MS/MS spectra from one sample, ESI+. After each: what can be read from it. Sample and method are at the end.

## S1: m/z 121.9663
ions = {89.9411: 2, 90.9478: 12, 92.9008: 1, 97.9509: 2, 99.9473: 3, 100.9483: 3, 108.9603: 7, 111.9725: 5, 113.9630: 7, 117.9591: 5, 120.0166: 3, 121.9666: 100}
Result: Reads as inorganic or metal-containing ion. RT 4.0 min.

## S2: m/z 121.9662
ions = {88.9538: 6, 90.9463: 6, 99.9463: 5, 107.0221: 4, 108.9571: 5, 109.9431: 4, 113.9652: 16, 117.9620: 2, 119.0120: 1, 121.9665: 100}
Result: Reads as inorganic or metal-containing ion. RT 4.0 min.

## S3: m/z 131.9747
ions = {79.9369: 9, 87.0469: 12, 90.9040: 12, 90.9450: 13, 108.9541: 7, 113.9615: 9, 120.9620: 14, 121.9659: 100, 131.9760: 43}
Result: Probably not a sample metabolite as such: iron adduct ion, FeC2H6NO2+. RT 3.9 min.

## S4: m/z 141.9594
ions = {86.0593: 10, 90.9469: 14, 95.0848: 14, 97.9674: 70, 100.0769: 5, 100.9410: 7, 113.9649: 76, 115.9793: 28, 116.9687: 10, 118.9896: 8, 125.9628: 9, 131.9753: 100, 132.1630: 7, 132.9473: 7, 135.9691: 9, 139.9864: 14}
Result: Reads as inorganic or metal-containing ion. RT 3.9 min.

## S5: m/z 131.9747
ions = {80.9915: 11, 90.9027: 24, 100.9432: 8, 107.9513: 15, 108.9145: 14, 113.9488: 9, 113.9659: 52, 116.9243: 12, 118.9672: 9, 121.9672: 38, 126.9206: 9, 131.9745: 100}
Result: Reads as inorganic or metal-containing ion. RT 3.9 min.

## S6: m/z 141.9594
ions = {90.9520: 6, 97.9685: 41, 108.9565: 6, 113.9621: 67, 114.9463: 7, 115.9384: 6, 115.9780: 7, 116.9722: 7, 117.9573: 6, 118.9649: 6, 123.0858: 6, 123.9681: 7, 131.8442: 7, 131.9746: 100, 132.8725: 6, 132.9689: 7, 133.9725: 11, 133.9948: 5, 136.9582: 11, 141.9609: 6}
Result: Reads as inorganic or metal-containing ion. RT 3.9 min.

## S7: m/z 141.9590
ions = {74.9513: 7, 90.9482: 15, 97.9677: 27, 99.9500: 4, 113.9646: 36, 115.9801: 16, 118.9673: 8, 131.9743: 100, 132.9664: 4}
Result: Reads as inorganic or metal-containing ion. RT 3.9 min.

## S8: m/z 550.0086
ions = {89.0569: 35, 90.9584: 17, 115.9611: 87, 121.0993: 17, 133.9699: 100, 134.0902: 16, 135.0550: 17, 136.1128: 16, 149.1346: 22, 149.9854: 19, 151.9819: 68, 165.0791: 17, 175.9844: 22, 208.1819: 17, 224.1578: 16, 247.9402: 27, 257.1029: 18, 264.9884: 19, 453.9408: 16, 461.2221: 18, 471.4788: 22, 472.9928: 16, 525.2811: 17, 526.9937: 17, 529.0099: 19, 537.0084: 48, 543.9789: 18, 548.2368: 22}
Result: No annotation. RT 4.0 min.

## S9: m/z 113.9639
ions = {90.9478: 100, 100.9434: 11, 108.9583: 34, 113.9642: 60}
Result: Reads as inorganic or metal-containing ion. RT 3.9 min.

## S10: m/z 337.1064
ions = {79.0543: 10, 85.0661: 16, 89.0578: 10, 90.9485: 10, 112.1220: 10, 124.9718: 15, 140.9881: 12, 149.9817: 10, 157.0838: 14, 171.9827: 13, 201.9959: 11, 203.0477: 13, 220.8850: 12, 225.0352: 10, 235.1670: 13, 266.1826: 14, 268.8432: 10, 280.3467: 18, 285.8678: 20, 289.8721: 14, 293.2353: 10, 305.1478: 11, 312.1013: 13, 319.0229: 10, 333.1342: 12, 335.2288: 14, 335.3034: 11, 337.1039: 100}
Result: Ion formula probably C18H18NaO5+. This ion alone may not settle the call. Some main peaks are unassigned, so the spectrum may be mixed. RT 4.0 min.

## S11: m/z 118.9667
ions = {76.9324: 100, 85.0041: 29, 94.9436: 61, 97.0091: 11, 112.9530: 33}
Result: Reads as inorganic or metal-containing ion. RT 4.0 min.

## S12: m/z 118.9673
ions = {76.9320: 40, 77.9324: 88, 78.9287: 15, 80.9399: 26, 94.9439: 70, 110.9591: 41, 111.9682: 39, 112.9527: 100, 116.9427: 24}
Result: Reads as inorganic or metal-containing ion. This scan alone may not settle the call. RT 3.9 min.

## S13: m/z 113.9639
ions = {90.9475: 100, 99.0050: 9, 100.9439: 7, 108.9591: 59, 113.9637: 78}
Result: Reads as inorganic or metal-containing ion. RT 3.9 min.

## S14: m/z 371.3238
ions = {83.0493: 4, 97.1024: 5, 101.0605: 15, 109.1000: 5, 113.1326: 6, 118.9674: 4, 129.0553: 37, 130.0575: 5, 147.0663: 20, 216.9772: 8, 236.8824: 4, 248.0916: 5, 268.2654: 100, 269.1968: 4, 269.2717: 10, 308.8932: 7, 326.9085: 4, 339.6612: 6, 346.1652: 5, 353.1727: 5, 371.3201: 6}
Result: Unassigned. RT 4.0 min.

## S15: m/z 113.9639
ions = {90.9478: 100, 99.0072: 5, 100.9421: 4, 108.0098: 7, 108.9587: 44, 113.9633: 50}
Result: Reads as inorganic or metal-containing ion. RT 3.9 min.

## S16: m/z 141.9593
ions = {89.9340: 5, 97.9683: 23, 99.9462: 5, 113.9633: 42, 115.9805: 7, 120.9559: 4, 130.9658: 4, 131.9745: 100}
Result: Reads as inorganic or metal-containing ion. RT 4.0 min.

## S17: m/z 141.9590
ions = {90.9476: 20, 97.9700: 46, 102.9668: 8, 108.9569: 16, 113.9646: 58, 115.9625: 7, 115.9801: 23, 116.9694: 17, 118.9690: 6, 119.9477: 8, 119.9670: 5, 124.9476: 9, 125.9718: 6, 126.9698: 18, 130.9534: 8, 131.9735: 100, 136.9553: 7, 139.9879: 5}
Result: Reads as inorganic or metal-containing ion. RT 3.9 min.

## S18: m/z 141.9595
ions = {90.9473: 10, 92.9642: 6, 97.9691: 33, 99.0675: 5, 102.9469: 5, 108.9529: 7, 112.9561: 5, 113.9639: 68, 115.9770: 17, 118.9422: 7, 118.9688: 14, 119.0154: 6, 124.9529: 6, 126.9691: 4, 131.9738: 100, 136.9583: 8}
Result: Reads as inorganic or metal-containing ion. RT 3.9 min.

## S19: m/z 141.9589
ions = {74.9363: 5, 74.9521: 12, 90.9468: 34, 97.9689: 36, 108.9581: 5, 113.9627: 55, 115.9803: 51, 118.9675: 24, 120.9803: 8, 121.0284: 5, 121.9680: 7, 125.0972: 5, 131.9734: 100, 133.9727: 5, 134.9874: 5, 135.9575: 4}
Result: Reads as inorganic or metal-containing ion. RT 3.9 min.

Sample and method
MS platform: maXis
Run type: blank
Method: RP C18 LC-MS/MS positive, maXis qTOF
Data set: AMG 500 antibiotics 09222016
Keywords: Fecal, American Gut, antibiotic
